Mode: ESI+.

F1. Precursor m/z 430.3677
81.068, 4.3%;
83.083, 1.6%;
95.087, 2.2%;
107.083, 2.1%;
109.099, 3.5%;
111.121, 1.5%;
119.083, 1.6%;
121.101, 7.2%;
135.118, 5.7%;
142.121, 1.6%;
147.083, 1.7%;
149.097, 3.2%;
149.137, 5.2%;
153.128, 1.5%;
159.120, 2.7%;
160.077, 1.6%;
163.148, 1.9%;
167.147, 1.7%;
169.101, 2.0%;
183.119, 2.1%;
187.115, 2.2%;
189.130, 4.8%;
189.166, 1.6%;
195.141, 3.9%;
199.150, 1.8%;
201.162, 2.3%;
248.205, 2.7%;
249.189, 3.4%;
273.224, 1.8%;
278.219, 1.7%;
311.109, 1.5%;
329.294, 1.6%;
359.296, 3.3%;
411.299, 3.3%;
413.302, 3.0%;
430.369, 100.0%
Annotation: Best ion formula, uncertain: C28H48NO2+. tR 259 s.

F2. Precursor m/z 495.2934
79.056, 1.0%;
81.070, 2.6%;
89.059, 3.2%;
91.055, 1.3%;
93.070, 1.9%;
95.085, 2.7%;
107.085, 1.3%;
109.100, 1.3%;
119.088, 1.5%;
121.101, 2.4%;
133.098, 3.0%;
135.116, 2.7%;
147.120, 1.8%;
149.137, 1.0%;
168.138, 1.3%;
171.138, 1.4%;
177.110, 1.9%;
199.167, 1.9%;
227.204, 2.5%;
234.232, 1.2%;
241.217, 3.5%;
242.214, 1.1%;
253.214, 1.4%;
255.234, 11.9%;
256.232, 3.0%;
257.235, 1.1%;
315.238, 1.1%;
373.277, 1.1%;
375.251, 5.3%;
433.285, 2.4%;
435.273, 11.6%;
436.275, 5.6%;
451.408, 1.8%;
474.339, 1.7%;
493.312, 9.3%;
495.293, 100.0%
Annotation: Best ion formula, uncertain: C25H44NaO8+. tR 300 s.

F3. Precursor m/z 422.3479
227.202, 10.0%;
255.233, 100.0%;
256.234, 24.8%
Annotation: Composition C22H48NO6+; not identified further. Much of the strong signal is not assigned to this ion. tR 328 s.

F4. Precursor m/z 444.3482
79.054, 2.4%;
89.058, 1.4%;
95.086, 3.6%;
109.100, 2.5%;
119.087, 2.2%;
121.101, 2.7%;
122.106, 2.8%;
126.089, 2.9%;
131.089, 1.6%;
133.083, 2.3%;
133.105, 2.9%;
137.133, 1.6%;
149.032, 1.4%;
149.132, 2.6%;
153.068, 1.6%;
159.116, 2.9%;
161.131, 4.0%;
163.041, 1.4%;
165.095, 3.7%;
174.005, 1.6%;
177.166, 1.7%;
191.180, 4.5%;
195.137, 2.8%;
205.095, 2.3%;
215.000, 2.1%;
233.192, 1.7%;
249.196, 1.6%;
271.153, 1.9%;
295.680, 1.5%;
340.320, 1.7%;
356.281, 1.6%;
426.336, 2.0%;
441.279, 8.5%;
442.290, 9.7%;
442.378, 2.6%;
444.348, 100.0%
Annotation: Best ion formula, uncertain: C28H46NO3+. This scan alone may not settle the call. tR 330 s.

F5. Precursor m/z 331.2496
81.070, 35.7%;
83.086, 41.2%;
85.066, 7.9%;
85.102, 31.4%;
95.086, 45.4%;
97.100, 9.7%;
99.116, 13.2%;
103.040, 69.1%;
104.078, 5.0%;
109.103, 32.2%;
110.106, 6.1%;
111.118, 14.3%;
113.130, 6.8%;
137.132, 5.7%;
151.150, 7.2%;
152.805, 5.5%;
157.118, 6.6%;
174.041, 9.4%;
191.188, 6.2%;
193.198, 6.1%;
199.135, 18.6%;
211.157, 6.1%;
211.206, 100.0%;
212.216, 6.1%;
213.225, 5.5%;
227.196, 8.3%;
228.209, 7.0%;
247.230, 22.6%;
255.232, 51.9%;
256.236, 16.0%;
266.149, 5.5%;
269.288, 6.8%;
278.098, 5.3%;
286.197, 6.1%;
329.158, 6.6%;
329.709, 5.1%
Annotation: Small ions: 103.040 C4H7O3+, 95.086 C7H11+, 85.102 C6H13+, 83.086 C6H11+, 81.070 C6H9+. tR 334 s.

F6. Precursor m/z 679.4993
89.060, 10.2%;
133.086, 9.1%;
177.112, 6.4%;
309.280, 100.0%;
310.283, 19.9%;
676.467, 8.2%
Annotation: Small ions: 133.086 C6H13O3+, 89.060 C4H9O2+. tR 359 s.

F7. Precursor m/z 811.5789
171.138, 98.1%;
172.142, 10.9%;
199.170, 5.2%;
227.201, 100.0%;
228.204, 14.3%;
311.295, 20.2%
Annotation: Likely CCCCCCCCCCCC(=O)OCCOCCOCCOCCOCCOCCOCCOCCOCCOCCOCCOC(=O)CCCCCCC or a close isomer (C42H82O14, [M+H]+). tR 377 s.
Candidates for C42H82O14 [M+H]+, with the chance of each: 72% CCCCCCCCCCCC(=O)OCCOCCOCCOCCOCCOCCOCCOCCOCCOCCOCCOC(=O)CCCCCCC; 8% CCCCCCCCCCCC(=O)OCCOCCOCCOCCOCCOCCOCCOCCOCCOCCOCCOC(=O)C(CC)CCCC; 20% none of these
Peak assignments: 311.295: C20H39O2+; 227.201: C14H27O2+; 199.170: C12H23O2+; 171.138: C10H19O2+

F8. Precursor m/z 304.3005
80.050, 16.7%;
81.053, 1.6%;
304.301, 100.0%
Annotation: Likely Cetylpyridinium, CCCCCCCCCCCCCCCC[n+]1ccccc1 or a close isomer (C21H38N, [M]+). Class: Pyridines and derivatives. tR 409 s.
Candidates for C21H38N [M]+, with the chance of each: 48% Cetylpyridinium, CCCCCCCCCCCCCCCC[n+]1ccccc1; 52% none of these
Peak assignments: 304.301: precursor; 80.050: C5H6N+

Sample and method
Sample origin: Homo sapiens
Mass spectrometer: maXis
Method: maXis QTOF LC-MS
Project: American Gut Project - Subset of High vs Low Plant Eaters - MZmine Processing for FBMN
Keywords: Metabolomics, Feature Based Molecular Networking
